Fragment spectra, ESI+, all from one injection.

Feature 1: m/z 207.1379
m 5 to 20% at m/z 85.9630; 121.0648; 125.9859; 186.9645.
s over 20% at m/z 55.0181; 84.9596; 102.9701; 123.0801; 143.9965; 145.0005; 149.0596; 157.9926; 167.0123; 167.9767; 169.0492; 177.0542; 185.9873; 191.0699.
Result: Ion formula probably C13H19O2+. Another ion of the same compound would help confirm this. Much of the strong signal is not assigned to this ion. Observed at 5.1 min.

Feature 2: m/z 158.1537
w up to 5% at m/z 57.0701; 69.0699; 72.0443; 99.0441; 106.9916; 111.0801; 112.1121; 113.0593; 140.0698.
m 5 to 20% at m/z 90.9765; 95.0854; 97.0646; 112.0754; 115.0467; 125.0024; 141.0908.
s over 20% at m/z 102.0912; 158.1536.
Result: Likely formula C9H19NO ([M+H]+, ion C9H20NO+). Observed at 5.1 min.

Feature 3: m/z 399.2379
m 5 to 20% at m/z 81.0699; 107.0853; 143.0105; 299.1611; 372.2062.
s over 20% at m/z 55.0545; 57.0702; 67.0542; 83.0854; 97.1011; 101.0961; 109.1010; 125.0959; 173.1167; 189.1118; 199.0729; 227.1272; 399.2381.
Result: Low-mass fragments fit 173.1167 C9H17O3+, 125.0959 C8H13O+, 109.1010 C8H13+, 107.0853 C8H11+, 101.0961 C6H13O+, 97.1011 C7H13+, 83.0854 C6H11+, 81.0699 C6H9+, 67.0542 C5H7+, 57.0702 C4H9+, 55.0545 C4H7+. Ranked ion formulas (unconfirmed): C21H35O7+, score 0.49. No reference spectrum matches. Observed at 5.2 min.

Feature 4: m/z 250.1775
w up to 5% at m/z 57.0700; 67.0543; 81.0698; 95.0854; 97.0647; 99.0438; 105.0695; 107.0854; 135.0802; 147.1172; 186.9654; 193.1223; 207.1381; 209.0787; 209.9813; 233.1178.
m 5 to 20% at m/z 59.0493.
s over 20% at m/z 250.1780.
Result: Tentatively 13-aminotridec-8-enoic acid, NCCCCC=CCCCCCCC(=O)O or a related isomer (C13H25NO2, [M+Na]+). Another ion of the same compound would help confirm this. Observed at 5.2 min.
Peaks: 250.1780 precursor; 147.1172 C11H15+; 135.0802 C9H11O+; 107.0854 C8H11+; 105.0695 C8H9+; 99.0438 C5H7O2+; 97.0647 C6H9O+; 95.0854 C7H11+; 81.0698 C6H9+; 67.0543 C5H7+; 59.0493 C3H7O+; 57.0700 C4H9+

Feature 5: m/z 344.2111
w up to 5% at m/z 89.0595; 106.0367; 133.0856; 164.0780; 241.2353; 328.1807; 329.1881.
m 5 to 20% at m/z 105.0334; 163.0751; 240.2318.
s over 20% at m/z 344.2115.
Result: Low-mass fragments fit 133.0856 C6H13O3+, 89.0595 C4H9O2+. Formula: undetermined. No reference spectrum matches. Observed at 5.2 min.

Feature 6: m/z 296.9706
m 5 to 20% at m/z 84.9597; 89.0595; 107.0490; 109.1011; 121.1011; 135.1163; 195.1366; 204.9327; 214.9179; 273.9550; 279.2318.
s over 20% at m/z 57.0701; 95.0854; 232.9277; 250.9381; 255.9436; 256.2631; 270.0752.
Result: Likely inorganic or metal-containing ion. A better scan would help confirm this. Observed at 5.2 min.

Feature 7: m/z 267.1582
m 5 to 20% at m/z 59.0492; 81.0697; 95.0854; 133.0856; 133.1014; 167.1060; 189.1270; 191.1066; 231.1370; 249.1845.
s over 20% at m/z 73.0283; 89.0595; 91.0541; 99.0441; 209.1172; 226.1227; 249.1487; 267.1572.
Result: Ion formula probably C15H23O4+. Observed at 5.2 min.
Peaks: 267.1572 precursor; 249.1487 C15H21O3+ (loss of H2O); 231.1370 C15H19O2+ (loss of 2 H2O); 209.1172 C12H17O3+ (loss of C3H6O); 191.1066 C12H15O2+ (loss of C3H8O2); 189.1270 C13H17O+ (loss of C2H6O3); 167.1060 C10H15O2+; 133.1014 C10H13+; 99.0441 C5H7O2+; 95.0854 C7H11+; 91.0541 C7H7+; 81.0697 C6H9+; 73.0283 C3H5O2+; 59.0492 C3H7O+

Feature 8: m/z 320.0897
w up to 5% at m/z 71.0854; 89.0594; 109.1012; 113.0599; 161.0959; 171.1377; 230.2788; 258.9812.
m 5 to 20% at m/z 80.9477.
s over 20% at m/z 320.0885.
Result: Ion formula probably C17H15NNaO4+. Another ion of the same compound would help confirm this. Observed at 5.2 min.

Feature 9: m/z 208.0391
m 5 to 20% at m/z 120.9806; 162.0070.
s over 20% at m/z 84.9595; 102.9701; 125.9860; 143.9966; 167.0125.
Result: Likely calcium adduct ion: CaC7H10N3O2+. Observed at 5.3 min.

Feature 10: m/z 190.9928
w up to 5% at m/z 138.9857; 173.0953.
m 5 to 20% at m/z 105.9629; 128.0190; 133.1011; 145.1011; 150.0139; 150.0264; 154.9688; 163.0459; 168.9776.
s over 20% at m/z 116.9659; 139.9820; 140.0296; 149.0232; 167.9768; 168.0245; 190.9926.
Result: Likely inorganic or metal-containing ion. Observed at 5.3 min.

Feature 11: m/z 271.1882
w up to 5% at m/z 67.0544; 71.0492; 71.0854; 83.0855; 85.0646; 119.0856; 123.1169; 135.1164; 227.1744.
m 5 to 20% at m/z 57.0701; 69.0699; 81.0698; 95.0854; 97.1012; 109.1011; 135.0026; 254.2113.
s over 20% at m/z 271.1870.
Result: Low-mass fragments fit 135.1164 C10H15+, 85.0646 C5H9O+, 71.0854 C5H11+, 71.0492 C4H7O+, 69.0699 C5H9+, 67.0544 C5H7+, 57.0701 C4H9+. Formula: undetermined. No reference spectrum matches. Observed at 5.3 min.

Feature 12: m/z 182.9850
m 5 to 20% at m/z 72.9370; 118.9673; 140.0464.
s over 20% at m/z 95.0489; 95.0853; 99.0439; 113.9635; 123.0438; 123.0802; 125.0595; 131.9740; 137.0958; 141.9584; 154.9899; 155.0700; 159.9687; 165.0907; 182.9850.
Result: Likely iron adduct ion: FeC5H7N2O2+. A better scan would help confirm this. Observed at 5.3 min.

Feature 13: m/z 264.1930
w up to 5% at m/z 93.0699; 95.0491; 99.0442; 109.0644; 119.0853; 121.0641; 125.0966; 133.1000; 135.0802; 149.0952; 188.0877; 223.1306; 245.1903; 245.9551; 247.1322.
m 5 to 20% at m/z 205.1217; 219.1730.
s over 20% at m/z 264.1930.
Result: Ion formula C14H27NNaO2+; adduct and structure open. Another ion of the same compound would help confirm this. Observed at 5.3 min.

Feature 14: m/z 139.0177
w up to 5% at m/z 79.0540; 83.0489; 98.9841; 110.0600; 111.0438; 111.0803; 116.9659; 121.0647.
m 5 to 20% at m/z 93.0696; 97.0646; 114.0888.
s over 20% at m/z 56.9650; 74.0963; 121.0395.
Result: Formula: undetermined. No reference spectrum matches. Observed at 5.4 min.

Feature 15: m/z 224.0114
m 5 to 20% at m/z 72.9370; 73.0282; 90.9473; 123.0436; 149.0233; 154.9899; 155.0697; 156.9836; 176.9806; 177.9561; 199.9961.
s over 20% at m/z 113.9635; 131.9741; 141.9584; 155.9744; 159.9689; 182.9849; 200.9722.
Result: Likely inorganic or metal-containing ion. Observed at 5.4 min.

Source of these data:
Mass spectrometer: Q Exactive
Study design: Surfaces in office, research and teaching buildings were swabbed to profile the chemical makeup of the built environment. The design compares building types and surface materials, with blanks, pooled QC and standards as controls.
Sample metadata: method: C18 positive ESI Q Exactive Plus; run type: blank
Title: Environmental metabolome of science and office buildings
